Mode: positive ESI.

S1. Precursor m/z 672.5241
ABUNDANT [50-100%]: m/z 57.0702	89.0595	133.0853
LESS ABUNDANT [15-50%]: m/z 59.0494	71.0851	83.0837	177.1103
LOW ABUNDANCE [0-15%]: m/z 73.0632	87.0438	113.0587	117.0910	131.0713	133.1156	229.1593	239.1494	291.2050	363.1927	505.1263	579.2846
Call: Tentatively CCCCCCCCCCCCCCOCCOCCOCCOCCOCCOCCOCCOCCOCCOCCO or a related isomer (C34H70O11, [M+NH4]+). Class: Organooxygen compounds. Retention 375 s.
Structure candidates for C34H70O11 [M+NH4]+, most likely first: CCCCCCCCCCCCCCOCCOCCOCCOCCOCCOCCOCCOCCOCCOCCO 57%; none of these 43%
Assigned peaks: m/z 239.1494 C10H23O6+; m/z 229.1593 C16H21O+; m/z 133.0853 C6H13O3+; m/z 113.0587 C6H9O2+; m/z 89.0595 C4H9O2+; m/z 87.0438 C4H7O2+; m/z 71.0851 C5H11+; m/z 59.0494 C3H7O+; m/z 57.0702 C4H9+

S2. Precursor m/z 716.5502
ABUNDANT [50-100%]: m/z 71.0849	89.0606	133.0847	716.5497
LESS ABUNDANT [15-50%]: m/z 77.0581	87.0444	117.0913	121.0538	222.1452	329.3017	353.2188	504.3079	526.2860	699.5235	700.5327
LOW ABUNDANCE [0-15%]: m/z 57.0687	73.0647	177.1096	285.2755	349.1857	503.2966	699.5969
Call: Ion formula probably C36H78NO12+. Retention 375 s.
Assigned peaks: m/z 716.5497 C36H78NO12+ precursor; m/z 699.5235 C36H75O12+; m/z 349.1857 C16H29O8+; m/z 117.0913 C6H13O2+; m/z 89.0606 C4H9O2+; m/z 87.0444 C4H7O2+; m/z 73.0647 C4H9O+; m/z 71.0849 C5H11+

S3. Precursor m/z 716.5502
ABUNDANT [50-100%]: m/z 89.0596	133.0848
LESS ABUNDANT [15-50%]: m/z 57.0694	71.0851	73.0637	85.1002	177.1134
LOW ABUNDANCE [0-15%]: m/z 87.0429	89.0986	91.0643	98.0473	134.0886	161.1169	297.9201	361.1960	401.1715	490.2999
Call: Tentatively CCCCCCCCCCCCCCOCCOCCOCCOCCOCCOCCOCCOCCOCCOCCOCCO or a related isomer (C36H74O12, [M+NH4]+). A better scan would help confirm this. Retention 376 s.
Structure candidates for C36H74O12 [M+NH4]+, most likely first: CCCCCCCCCCCCCCOCCOCCOCCOCCOCCOCCOCCOCCOCCOCCOCCO 31%; CCCCCCCCCCCCOCC(CC)OCCOCCOCCOCCOCCOCCOCCOCCOCCOCCO 6%; CCCCCCCCCCCCOCCCCOCCOCCOCCOCCOCCOCCOCCOCCOCCOCCO 4%; CCCCCCCCOCCOCCOCCOCCOCCOCCOCCOCCOCCOCCOCCOCCCCCC 4%; CCCCCCCCCCOCCOCCOCCOCCOCCOCCOCCOCCOCCOCCOCCOCCCC 3%; none of these 52%
Assigned peaks: m/z 161.1169 C8H17O3+; m/z 89.0596 C4H9O2+; m/z 85.1002 C6H13+; m/z 71.0851 C5H11+; m/z 57.0694 C4H9+

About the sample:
MS platform: 6545 Q-TOF LC/MS
Study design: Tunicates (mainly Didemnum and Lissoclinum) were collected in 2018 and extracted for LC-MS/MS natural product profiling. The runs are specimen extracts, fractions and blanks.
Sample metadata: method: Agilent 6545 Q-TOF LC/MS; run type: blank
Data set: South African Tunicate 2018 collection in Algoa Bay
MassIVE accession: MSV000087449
